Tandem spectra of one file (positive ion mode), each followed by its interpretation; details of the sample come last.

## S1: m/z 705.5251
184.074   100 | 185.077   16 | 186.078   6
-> A weak lead: PC 30:1, C38H74NO8P, [M+H]+. The selected precursor is its M+1 isotope peak. Estimated probability 0.70.

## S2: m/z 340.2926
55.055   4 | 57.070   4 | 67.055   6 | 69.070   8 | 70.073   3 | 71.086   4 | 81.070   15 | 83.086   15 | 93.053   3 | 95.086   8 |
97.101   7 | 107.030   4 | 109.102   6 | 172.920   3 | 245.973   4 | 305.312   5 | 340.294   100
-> Probably MG 18:1, C21H40O4, as [M+H-H2O]+. The selected precursor is its M+1 isotope peak. Estimated probability 0.85.

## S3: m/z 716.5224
50.053   2 | 59.050   6 [C3H7O+] | 123.892   3 | 125.832   3 | 184.074   100 [C5H15NO4P+] | 350.353   3 | 470.678   4 | 591.262   4
-> Best ion formula, uncertain: C39H75NO8P+. Likely class: Glycerophospholipids. Estimated probability 0.89.

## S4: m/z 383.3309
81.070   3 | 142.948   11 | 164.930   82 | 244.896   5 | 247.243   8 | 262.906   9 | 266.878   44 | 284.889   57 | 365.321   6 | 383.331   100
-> Best ion formula, uncertain: C27H43O+. This spectrum alone may not be enough to confirm it. Some main peaks are unassigned, so the spectrum may be mixed.

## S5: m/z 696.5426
161.951   7 | 262.253   100 [C18H32N+] | 447.485   7 | 516.477   27 [C34H62NO2+] | 518.493   8 [C34H64NO2+]
-> Ion formula C40H74NO8+; adduct and structure open. Likely class: Sphingolipids. Estimated probability 0.99.

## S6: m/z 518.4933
100.025   5 | 154.115   5 | 250.253   7 [C17H32N+] | 262.253   100 [C18H32N+] | 280.263   9 [C18H34NO+] | 282.851   5 | 300.863   6 | 383.002   5 | 402.809   10 | 420.443   5 |
511.498   5
-> Best ion formula, uncertain: C34H64NO2+. This scan alone may not settle the call. Estimated probability 0.73.

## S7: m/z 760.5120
59.050   5 [C3H7O+] | 95.086   4 | 98.087   2 | 117.091   2 | 121.102   2 | 135.117   3 | 147.959   2 | 184.074   10 | 188.884   2 | 216.020   2 |
265.252   2 | 339.291   4 | 390.811   2 | 396.366   2 | 575.504   100 | 736.117   2
-> Best ion formula, uncertain: C38H76NNaO10P+. Another ion of the same compound would help confirm this. Estimated probability 0.85.

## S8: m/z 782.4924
120.966   7 | 184.074   100 | 185.077   7 | 207.998   82 [C3H8NNaO6P+] | 446.724   5 | 460.255   6 | 575.504   10 | 747.595   6
-> Best ion formula, uncertain: C40H74NNaO10P+. Another ion of the same compound would help confirm this. Estimated probability 0.76.

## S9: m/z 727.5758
52.371   3 | 69.736   4 | 85.700   3 | 86.097   4 [C5H12N+] | 133.568   4 | 184.074   100 [C5H15NO4P+] | 518.611   5
-> C41H80N2O6P+; most likely C41H79N2O6P as [M+H]+. No structure assigned. Likely class: Sphingolipids. Estimated probability 0.88.

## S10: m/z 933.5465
126.915   6 | 195.115   7 | 283.019   100 [C6H13NaO9P+] | 306.243   8 | 613.634   8 | 673.513   35 [C36H75NaO7P+] | 702.963   8 | 933.535   11
-> C49H83NaO13P+; most likely C49H83O13P as [M+Na]+. No structure assigned. Likely class: Glycerophospholipids. Estimated probability 0.80.

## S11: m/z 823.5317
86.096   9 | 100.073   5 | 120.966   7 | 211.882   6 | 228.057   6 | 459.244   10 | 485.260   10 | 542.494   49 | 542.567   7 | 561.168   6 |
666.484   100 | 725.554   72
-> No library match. No formula scored well. Neutral losses: H3PO4 to 725.554. Low-mass fragments fit 86.096 C5H12N+.

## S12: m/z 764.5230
184.073   100 [C5H15NO4P+] | 623.503   6
-> Best ion formula, uncertain: C43H75NO8P+. Likely class: Glycerophospholipids. Estimated probability 0.82.

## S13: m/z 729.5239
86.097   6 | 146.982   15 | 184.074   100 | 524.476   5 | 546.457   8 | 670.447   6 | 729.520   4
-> Ion formula C38H76NNaO8P+; adduct and structure open. Likely class: Glycerophospholipids. The selected precursor is its M+1 isotope peak. Estimated probability 0.93.

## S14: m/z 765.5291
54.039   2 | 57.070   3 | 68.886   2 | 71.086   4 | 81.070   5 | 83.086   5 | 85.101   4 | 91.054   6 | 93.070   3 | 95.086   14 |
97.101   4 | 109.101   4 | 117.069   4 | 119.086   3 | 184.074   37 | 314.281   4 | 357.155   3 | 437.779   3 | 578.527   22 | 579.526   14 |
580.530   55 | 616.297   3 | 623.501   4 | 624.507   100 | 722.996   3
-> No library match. No formula scored well. Low-mass fragments fit 95.086 C7H11+, 91.054 C7H7+, 81.070 C6H9+.

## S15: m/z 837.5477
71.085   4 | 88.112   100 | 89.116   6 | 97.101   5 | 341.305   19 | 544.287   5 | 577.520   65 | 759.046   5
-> Best ion formula, uncertain: C43H82O13P+. Some main peaks are unassigned, so the spectrum may be mixed.

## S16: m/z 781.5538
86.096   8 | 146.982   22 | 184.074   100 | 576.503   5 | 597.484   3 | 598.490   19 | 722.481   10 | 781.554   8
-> Best ion formula, uncertain: C42H80NNaO8P+. The selected precursor is its M+1 isotope peak. Estimated probability 0.78.

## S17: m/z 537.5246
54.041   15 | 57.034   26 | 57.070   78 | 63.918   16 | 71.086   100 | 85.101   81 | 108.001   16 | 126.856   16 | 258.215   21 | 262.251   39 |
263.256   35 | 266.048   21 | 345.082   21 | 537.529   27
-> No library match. Ranked ion formulas (unconfirmed): C35H69O3+ (score 0.46, explains 44%). Low-mass fragments fit 85.101 C6H13+, 71.086 C5H11+, 57.070 C4H9+, 57.034 C3H5O+.

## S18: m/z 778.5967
184.074   100 [C5H15NO4P+] | 778.594   5 [C42H85NO9P+ (precursor)]
-> Probably PC 34:0;O, C42H85NO9P, as [M]+. Estimated probability 0.72.

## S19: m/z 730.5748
184.074   100 [C5H15NO4P+]
-> C41H81NO7P+; most likely C41H80NO7P as [M+H]+. No structure assigned. Likely class: Glycerophospholipids. Estimated probability 0.93.

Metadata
Organism or sample type: Homo sapiens
MS platform: Thermo Q Exactive Orbitrap
Method: positive polarity, reversed-phase C18
Strain: LNCaP AI
Material: LNCaP AI cells
Extract: butanol-methanol (1:1)
This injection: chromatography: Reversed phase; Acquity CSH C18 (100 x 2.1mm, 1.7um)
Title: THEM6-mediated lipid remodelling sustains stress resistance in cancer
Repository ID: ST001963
